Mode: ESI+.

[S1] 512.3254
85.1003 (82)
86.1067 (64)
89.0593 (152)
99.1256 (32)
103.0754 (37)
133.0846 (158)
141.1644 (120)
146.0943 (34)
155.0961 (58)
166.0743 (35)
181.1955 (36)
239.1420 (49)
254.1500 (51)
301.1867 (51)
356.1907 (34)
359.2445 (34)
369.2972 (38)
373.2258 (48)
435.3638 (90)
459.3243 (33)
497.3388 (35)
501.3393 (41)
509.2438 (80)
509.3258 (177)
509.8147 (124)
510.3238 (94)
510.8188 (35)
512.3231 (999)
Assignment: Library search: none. No formula scored well. Fragments with one fitting formula: 103.0754 C5H11O2+, 89.0593 C4H9O2+. Possible markers: 89.0593 (polyethylene glycol unit). Retention 377 s.

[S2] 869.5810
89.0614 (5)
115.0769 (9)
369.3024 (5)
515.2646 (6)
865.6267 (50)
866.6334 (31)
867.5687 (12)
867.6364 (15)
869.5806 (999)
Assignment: Tentative composition C42H86NaO16+. This ion alone may not settle the call. Retention 377 s.

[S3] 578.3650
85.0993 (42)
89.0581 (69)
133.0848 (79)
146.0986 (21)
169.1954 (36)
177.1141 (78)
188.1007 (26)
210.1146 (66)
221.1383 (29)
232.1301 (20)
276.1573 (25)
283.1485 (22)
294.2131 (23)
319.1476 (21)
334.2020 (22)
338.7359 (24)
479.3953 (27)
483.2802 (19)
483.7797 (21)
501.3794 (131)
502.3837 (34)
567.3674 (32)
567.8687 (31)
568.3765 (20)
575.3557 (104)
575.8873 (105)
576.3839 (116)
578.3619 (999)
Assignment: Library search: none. No formula scored well. Fragments with one fitting formula: 169.1954 C12H25+. Retention 378 s.

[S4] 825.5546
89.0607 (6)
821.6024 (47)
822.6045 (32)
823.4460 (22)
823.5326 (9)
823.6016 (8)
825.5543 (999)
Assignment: Tentative composition C40H82NaO15+. This ion alone may not settle the call. Retention 378 s.

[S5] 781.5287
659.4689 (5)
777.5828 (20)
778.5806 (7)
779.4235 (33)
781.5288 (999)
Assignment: Tentative composition C38H78NaO14+. This ion alone may not settle the call. Retention 378 s.

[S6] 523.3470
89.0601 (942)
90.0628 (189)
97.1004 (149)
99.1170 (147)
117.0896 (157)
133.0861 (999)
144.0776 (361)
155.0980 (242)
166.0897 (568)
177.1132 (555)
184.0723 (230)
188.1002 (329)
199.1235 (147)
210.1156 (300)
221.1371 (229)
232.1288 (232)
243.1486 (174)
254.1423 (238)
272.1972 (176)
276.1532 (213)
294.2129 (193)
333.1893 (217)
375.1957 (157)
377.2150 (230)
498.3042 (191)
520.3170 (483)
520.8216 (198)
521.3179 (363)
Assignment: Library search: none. No formula scored well. Fragments with one fitting formula: 133.0861 C6H13O3+, 99.1170 C7H15+, 97.1004 C7H13+, 89.0601 C4H9O2+. Possible markers: 133.0861 (polyethylene glycol unit), 89.0601 (polyethylene glycol unit). Retention 379 s.

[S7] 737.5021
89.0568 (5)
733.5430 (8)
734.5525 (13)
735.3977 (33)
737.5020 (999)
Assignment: Composition C36H74NaO13+; not identified further. This ion alone may not settle the call. Retention 379 s.

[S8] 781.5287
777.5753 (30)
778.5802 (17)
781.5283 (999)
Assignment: Tentative composition C38H78NaO14+. This ion alone may not settle the call. Retention 382 s.

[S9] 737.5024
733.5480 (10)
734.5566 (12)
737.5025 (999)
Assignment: Tentative composition C36H74NaO13+. A better scan would help confirm this. Retention 382 s.

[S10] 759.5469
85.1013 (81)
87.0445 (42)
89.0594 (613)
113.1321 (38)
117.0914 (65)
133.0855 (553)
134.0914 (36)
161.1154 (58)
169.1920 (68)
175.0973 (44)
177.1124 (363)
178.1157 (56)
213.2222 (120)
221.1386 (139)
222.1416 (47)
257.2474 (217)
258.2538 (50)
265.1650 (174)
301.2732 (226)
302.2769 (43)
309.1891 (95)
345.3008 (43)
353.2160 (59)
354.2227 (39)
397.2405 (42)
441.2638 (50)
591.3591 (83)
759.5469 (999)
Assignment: [M+H]+ of C38H78O14; a weak lead is CCCCCCCCCCCCOCCOCCOCCOCCOCCOCCOCCOCCOCCOCCOCCOCCOCCO or something close to it. Confidence 0.51. Retention 382 s.
Candidates for C38H78O14 [M+H]+, with the chance of each: CCCCCCCCCCCCOCCOCCOCCOCCOCCOCCOCCOCCOCCOCCOCCOCCOCCO 0.38; none of these 0.62
Peak formulas, by exact mass: 85.1013: C6H13+; 87.0445: C4H7O2+; 89.0594: C4H9O2+; 113.1321: C8H17+; 117.0914: C6H13O2+; 133.0855: C6H13O3+; 175.0973: C8H15O4+; 177.1124: C8H17O4+; 221.1386: C10H21O5+; 257.2474: C16H33O2+; 265.1650: C12H25O6+; 301.2732: C18H37O3+; 345.3008: C20H41O4+; 353.2160: C16H33O8+; 591.3591: C26H55O14+ (C12H24 lost); 759.5469: C38H79O14+ (precursor)

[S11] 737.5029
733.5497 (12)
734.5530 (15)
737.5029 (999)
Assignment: Tentative composition C36H74NaO13+. A better scan would help confirm this. Retention 383 s.

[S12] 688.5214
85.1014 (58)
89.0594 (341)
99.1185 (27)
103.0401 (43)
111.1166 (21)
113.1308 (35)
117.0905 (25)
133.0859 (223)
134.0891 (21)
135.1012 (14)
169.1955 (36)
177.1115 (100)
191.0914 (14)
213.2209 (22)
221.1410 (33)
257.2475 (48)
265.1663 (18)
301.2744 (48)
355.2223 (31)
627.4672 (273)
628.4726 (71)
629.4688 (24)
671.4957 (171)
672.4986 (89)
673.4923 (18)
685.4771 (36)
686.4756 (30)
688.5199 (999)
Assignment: C34H74NO12+; most likely C34H70O12 as [M+NH4]+. No structure assigned. Confidence 0.84. Retention 384 s.
Candidates for C34H70O12 [M+NH4]+, with the chance of each: CCCCCCCCCCCCOCCOCCOCCOCCOCCOCCOCCOCCOCCOCCOCCO 0.48; none of these 0.52
Peak formulas, by exact mass: 85.1014: C6H13+; 89.0594: C4H9O2+; 111.1166: C8H15+; 117.0905: C6H13O2+; 133.0859: C6H13O3+; 135.1012: C6H15O3+; 169.1955: C12H25+; 177.1115: C8H17O4+; 191.0914: C8H15O5+; 213.2209: C14H29O+; 257.2475: C16H33O2+; 301.2744: C18H37O3+; 627.4672: C32H67O11+ (C2H7NO lost); 671.4957: C34H71O12+ (NH3 lost); 688.5199: C34H74NO12+ (precursor)

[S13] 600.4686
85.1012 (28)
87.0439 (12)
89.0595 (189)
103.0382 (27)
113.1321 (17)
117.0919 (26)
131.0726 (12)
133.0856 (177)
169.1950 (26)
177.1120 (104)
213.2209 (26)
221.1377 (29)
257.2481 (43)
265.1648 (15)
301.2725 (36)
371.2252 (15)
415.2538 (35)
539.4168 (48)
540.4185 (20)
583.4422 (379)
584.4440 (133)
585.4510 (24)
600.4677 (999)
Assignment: [M+NH4]+ of C30H62O10; a weak lead is Polidocanol, CCCCCCCCCCCCOCCOCCOCCOCCOCCOCCOCCOCCOCCO or something close to it. Confidence 0.56. Retention 385 s.
Candidates for C30H62O10 [M+NH4]+, with the chance of each: Polidocanol, CCCCCCCCCCCCOCCOCCOCCOCCOCCOCCOCCOCCOCCO 0.56; none of these 0.44
Peak formulas, by exact mass: 85.1012: C6H13+; 89.0595: C4H9O2+; 103.0382: C4H7O3+; 113.1321: C8H17+; 133.0856: C6H13O3+; 169.1950: C12H25+; 177.1120: C8H17O4+; 213.2209: C14H29O+; 221.1377: C10H21O5+; 257.2481: C16H33O2+; 301.2725: C18H37O3+; 415.2538: C18H39O10+ (C12H27N lost); 539.4168: C28H59O9+ (C2H7NO lost); 583.4422: C30H63O10+ (NH3 lost); 600.4677: C30H66NO10+ (precursor)

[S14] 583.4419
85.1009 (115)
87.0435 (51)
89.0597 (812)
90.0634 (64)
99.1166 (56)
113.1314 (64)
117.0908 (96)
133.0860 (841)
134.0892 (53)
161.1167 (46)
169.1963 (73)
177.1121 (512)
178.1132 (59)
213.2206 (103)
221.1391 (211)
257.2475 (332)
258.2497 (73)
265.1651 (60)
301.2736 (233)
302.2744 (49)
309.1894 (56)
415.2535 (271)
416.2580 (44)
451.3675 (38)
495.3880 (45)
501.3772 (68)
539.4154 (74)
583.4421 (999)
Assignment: [M+H]+ of C30H62O10; a weak lead is Polidocanol, CCCCCCCCCCCCOCCOCCOCCOCCOCCOCCOCCOCCOCCO or something close to it. Confidence 0.58. Retention 385 s.
Candidates for C30H62O10 [M+H]+, with the chance of each: Polidocanol, CCCCCCCCCCCCOCCOCCOCCOCCOCCOCCOCCOCCOCCO 0.58; none of these 0.42
Peak formulas, by exact mass: 85.1009: C6H13+; 87.0435: C4H7O2+; 89.0597: C4H9O2+; 99.1166: C7H15+; 113.1314: C8H17+; 117.0908: C6H13O2+; 133.0860: C6H13O3+; 161.1167: C8H17O3+; 177.1121: C8H17O4+; 213.2206: C14H29O+; 257.2475: C16H33O2+; 265.1651: C12H25O6+; 301.2736: C18H37O3+; 309.1894: C14H29O7+; 415.2535: C18H39O10+ (C12H24 lost); 495.3880: C26H55O8+ (C4H8O2 lost); 501.3772: C28H53O7+ (C2H10O3 lost); 539.4154: C28H59O9+ (C2H4O lost); 583.4421: C30H63O10+ (precursor)

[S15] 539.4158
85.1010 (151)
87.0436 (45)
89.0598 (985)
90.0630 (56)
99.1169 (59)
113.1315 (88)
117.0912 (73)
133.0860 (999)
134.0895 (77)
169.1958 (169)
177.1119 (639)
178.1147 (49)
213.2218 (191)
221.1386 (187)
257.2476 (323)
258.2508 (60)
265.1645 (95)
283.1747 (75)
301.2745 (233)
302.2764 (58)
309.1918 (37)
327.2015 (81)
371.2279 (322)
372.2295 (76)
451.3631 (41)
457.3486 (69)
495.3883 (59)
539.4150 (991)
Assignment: [M+H]+ of C28H58O9; a weak lead is Octaethylene glycol monododecyl ether, CCCCCCCCCCCCOCCOCCOCCOCCOCCOCCOCCOCCO or something close to it. Confidence 0.51. Retention 385 s.
Candidates for C28H58O9 [M+H]+, with the chance of each: Octaethylene glycol monododecyl ether, CCCCCCCCCCCCOCCOCCOCCOCCOCCOCCOCCOCCO 0.51; none of these 0.49
Peak formulas, by exact mass: 85.1010: C6H13+; 87.0436: C4H7O2+; 89.0598: C4H9O2+; 99.1169: C7H15+; 113.1315: C8H17+; 117.0912: C6H13O2+; 133.0860: C6H13O3+; 169.1958: C12H25+; 177.1119: C8H17O4+; 213.2218: C14H29O+; 221.1386: C10H21O5+; 257.2476: C16H33O2+; 265.1645: C12H25O6+; 283.1747: C12H27O7+; 301.2745: C18H37O3+; 327.2015: C14H31O8+; 371.2279: C16H35O9+ (C12H24 lost); 451.3631: C24H51O7+ (C4H8O2 lost); 495.3883: C26H55O8+ (C2H4O lost); 539.4150: C28H59O9+ (precursor)
